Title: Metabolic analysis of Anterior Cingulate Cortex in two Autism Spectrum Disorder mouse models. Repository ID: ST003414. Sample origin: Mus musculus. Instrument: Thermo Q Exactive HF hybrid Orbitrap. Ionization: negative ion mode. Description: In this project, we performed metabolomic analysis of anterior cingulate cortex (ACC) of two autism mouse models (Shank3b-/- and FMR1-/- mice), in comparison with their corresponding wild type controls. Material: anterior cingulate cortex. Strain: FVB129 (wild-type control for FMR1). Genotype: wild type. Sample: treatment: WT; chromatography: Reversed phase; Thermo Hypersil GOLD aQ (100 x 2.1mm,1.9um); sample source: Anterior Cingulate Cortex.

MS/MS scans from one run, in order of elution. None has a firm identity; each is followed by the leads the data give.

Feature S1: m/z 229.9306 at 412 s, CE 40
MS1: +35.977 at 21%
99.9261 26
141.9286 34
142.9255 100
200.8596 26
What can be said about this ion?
Likely inorganic or metal-containing ion.

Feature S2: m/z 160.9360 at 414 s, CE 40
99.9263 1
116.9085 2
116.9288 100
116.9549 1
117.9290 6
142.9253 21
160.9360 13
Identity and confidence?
Likely inorganic or metal-containing ion.

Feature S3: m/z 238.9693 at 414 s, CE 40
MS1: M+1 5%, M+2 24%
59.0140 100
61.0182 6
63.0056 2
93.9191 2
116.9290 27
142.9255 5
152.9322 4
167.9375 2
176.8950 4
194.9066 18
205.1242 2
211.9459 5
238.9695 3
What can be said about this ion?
Tentative formulas, best first: C6H7O6S2- (40% of fragment height).

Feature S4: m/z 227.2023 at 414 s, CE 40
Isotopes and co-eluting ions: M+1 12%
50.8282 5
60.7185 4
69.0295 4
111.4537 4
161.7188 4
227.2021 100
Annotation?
Ion formula probably C14H27O2-. A better scan would help confirm this.

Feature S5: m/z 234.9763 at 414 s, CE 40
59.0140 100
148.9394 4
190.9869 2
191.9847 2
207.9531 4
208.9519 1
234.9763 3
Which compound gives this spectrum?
Tentative formulas, best first: C6H4ClN2O6- (75% of fragment height).

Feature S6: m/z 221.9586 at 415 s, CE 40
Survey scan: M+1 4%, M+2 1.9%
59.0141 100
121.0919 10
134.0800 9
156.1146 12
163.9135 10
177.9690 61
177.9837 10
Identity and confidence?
Mass differences fit CO2 to 177.9690.

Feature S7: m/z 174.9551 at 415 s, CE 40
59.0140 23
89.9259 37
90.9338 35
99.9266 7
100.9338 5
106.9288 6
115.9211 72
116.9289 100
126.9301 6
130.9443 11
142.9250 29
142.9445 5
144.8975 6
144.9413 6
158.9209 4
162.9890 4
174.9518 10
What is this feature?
Likely inorganic or metal-containing ion. The spectrum may be mixed.

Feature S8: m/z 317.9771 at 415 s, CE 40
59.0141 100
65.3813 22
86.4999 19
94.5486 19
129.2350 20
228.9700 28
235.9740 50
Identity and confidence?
Probably not a sample metabolite as such: salt cluster ion, C6H11NO8PNaK-. A better scan would help confirm this.
